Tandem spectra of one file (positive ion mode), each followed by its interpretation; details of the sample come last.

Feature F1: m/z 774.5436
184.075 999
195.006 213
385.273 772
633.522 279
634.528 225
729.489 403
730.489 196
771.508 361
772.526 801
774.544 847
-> Ion formula probably C45H77NO7P+. Likely class: Glycerophospholipids. tR 11.6 min.
Fragment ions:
- 184.075: C5H15NO4P+
- 195.006: C5H8O6P+
- 385.273: C18H42O6P+
- 729.489: C43H70O7P+
- 730.489: C42H69NO7P+
- 774.544: C45H77NO7P+ (precursor)

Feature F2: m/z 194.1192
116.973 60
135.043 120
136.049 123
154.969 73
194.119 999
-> Ion formula probably C11H16NO2+. A better scan would help confirm this. tR 9.6 min.

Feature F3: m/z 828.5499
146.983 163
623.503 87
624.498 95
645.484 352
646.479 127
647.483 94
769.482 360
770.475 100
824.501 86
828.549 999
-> Mass differences fit C3H9N to 769.482. No formula scored well. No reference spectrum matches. tR 13.1 min.

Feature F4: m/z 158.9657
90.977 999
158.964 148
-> Reads as salt cluster ion (C2H2O4Na3+). tR 14.1 min.

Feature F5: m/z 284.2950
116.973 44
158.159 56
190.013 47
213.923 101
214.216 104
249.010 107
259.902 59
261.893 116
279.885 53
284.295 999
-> Ion formula probably C18H38NO+. A better scan would help confirm this. tR 7.5 min.

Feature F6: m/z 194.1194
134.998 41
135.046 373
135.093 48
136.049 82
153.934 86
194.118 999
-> Ion formula probably C11H16NO2+. A better scan would help confirm this. tR 10.9 min.
Fragment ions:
- 135.046: C8H7O2+
- 194.118: C11H16NO2+ (precursor)

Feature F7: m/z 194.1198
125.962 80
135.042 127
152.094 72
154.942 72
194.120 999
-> Ion formula C11H16NO2+; adduct and structure open. A better scan would help confirm this. tR 8.0 min.

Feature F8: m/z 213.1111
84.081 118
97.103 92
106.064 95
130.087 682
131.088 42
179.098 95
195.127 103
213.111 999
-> Fragments with one fitting formula: 97.103 C7H13+, 84.081 C5H10N+. Possible markers: 84.081 (lysine or pipecolate immonium). No formula scored well. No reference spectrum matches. tR 12.0 min.

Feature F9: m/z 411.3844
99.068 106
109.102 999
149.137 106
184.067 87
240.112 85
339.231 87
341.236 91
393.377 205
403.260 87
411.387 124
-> Ion formula probably C26H51O3+. tR 9.1 min.
Fragment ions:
- 109.102: C8H13+
- 393.377: C26H49O2+
- 411.387: C26H51O3+ (precursor)

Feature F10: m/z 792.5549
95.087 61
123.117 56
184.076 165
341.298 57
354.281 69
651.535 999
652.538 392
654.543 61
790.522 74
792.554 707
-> Ion formula C45H79NO8P+; adduct and structure open. tR 14.0 min.

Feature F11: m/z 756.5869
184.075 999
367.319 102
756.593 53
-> Ion formula probably C43H83NO7P+. tR 10.1 min.
Fragment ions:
- 184.075: C5H15NO4P+
- 756.593: C43H83NO7P+ (precursor)

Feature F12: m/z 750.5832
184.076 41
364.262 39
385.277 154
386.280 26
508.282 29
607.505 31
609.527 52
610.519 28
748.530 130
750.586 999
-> Tentatively the lipid HexCer 36:1;O2 (C42H81NO8, [M+Na]+). Another ion of the same compound would help confirm this. tR 11.5 min.

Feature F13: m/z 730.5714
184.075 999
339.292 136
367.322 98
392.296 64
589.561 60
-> Ion formula probably C41H81NO7P+. tR 9.8 min.
Fragment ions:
- 184.075: C5H15NO4P+
- 339.292: C21H39O3+
- 367.322: C23H43O3+
- 589.561: C39H73O3+

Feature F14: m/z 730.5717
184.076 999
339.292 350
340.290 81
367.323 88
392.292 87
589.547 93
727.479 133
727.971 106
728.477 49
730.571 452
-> Ion formula probably C41H81NO7P+. tR 11.0 min.
Fragment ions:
- 184.076: C5H15NO4P+
- 339.292: C21H39O3+
- 340.290: C20H38NO3+
- 367.323: C23H43O3+

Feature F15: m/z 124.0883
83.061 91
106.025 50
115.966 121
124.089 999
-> Ion formula probably C6H10N3+. A better scan would help confirm this. tR 9.1 min.

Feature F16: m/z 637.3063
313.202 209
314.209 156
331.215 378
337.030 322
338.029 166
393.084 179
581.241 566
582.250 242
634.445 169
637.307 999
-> Ion formula probably C23H46N6NaO13+. A better scan would help confirm this. tR 7.3 min.
Fragment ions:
- 581.241: C19H38N6NaO13+
- 637.307: C23H46N6NaO13+ (precursor)
Structure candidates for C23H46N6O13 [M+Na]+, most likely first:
- Neomycin, NCC1OC(OC2C(CO)OC(OC3C(O)C(N)CC(N)C3OC3OC(CN)C(O)C(O)C3N)C2O)C(N)C(O)C1O: 0.18
- not listed: 0.82

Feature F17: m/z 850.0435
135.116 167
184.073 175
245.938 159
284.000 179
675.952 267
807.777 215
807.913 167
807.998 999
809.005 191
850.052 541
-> Mass differences fit C3H6 to 807.998. No formula scored well. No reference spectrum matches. tR 8.4 min.

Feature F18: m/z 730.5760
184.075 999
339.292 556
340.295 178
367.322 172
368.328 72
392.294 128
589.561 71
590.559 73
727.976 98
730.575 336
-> Ion formula C41H81NO7P+; adduct and structure open. Likely class: Glycerophospholipids. A better scan would help confirm this. tR 10.5 min.
Fragment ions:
- 184.075: C5H15NO4P+
- 339.292: C21H39O3+
- 367.322: C23H43O3+
- 392.294: C20H43NO4P+
- 589.561: C39H73O3+
- 590.559: C38H72NO3+
- 730.575: C41H81NO7P+ (precursor)

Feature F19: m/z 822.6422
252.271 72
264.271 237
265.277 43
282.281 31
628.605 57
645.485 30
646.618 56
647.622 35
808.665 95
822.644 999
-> Probably HexCer 40:1;O3, C46H89NO9, as [M+Na]+. Another ion of the same compound would help confirm this. tR 13.2 min.
Fragment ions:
- 252.271: C17H34N+
- 264.271: C18H34N+
- 282.281: C18H36NO+
- 822.644: C46H89NNaO9+ (precursor)

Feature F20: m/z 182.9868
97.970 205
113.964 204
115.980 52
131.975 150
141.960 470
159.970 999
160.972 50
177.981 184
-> Likely inorganic or metal-containing ion. tR 14.8 min.

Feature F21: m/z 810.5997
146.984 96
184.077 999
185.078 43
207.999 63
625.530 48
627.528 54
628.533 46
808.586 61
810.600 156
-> Ion C46H85NO8P+, likely [M+H]+ of C46H84NO8P; structure open. Likely class: Glycerophospholipids. tR 8.2 min.
Fragment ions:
- 184.077: C12H10NO+
- 625.530: C41H69O4+
- 628.533: C40H70NO4+
- 810.600: C46H85NO8P+ (precursor)

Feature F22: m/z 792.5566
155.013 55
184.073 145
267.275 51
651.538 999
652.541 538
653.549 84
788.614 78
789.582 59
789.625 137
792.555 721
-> Ion formula C45H79NO8P+; adduct and structure open. tR 12.7 min.

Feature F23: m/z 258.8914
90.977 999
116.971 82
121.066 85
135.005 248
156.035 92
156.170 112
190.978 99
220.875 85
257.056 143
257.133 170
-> Reads as salt cluster ion (CH5O4Cl2Na3K+). A better scan would help confirm this. tR 14.3 min.

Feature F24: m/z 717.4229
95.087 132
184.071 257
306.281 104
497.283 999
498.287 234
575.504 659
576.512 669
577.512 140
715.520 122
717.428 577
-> Fragments with one fitting formula: 95.087 C7H11+. No formula scored well. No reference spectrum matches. tR 11.6 min.

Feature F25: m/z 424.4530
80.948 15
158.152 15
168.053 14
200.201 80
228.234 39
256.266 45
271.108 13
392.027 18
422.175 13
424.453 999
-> Ion formula probably C28H58NO+. tR 12.2 min.

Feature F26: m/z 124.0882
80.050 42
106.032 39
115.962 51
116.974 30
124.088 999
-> Ion C6H10N3+, likely [M+H]+ of C6H9N3; structure open. tR 10.7 min.

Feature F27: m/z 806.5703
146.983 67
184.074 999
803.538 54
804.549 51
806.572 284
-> Ion C46H81NO8P+, likely [M+H]+ of C46H80NO8P; structure open. Likely class: Glycerophospholipids. tR 11.1 min.
Fragment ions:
- 184.074: C5H15NO4P+
- 806.572: C46H81NO8P+ (precursor)

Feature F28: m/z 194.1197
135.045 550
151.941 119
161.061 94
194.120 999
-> Ion formula probably C11H16NO2+. A better scan would help confirm this. tR 10.2 min.
Fragment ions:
- 135.045: C8H7O2+
- 194.120: C11H16NO2+ (precursor)

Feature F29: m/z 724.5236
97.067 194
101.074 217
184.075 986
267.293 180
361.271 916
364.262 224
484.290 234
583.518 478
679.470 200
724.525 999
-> Mass differences fit C2H7N to 679.470. No formula scored well. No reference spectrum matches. tR 12.2 min.

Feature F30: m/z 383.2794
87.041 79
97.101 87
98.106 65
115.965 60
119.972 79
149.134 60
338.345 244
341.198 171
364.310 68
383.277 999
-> Fragments with one fitting formula: 149.134 C11H17+, 97.101 C7H13+. No formula scored well. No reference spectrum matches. tR 12.0 min.

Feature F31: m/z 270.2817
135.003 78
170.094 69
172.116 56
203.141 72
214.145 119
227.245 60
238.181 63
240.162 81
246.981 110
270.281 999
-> Ion formula probably C17H36NO+. A better scan would help confirm this. tR 8.2 min.

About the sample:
Source: Mus musculus
Mass spectrometer: Bruker impact HD (Q-TOF)
Material: maternal brain
Time: embryonic day 17.5
Study: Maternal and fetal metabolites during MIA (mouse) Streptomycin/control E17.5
